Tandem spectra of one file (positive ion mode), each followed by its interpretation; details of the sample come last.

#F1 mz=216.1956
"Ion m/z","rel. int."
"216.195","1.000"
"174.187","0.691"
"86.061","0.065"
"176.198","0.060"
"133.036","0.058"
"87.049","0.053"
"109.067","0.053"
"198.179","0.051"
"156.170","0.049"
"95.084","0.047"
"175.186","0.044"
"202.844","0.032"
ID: The ion is C12H26NO2+. This scan alone may not settle the call. Retention time: 270 s.

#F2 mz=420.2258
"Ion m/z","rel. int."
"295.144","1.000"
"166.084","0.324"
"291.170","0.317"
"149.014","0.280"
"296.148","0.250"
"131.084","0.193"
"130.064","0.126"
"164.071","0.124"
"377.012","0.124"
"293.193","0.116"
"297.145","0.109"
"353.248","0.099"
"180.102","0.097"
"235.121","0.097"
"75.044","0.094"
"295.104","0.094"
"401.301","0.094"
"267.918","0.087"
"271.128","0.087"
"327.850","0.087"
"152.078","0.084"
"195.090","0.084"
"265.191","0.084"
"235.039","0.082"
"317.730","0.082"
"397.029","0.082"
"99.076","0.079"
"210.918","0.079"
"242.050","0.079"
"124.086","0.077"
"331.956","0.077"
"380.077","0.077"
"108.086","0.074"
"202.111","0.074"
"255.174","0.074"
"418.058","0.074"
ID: Likely formula C25H29N3O3 ([M+H]+, ion C25H30N3O3+). This scan alone may not settle the call. Estimated probability 0.73. Retention time: 271 s.

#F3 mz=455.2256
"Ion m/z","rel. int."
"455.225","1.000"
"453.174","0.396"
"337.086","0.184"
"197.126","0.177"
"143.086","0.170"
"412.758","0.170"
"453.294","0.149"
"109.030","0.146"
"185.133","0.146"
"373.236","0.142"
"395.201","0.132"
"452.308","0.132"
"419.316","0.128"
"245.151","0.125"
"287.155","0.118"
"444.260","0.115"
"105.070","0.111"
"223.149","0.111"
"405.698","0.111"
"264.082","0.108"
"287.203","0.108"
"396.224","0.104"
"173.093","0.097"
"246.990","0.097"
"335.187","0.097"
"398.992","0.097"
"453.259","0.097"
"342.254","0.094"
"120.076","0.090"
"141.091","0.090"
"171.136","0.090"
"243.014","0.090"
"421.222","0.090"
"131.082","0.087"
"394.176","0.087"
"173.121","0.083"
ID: By mass alone: 143.086 C11H11+, 141.091 C8H13O2+, 105.070 C8H9+. Retention time: 271 s.

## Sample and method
Species: Homo sapiens
Instrument: maXis impact HD
Sample: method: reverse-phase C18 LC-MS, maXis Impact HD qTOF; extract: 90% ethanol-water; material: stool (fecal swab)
Data set: American Gut Phase 1 - Metabolomics
Tags: human, stool, fecal, metabolome
MassIVE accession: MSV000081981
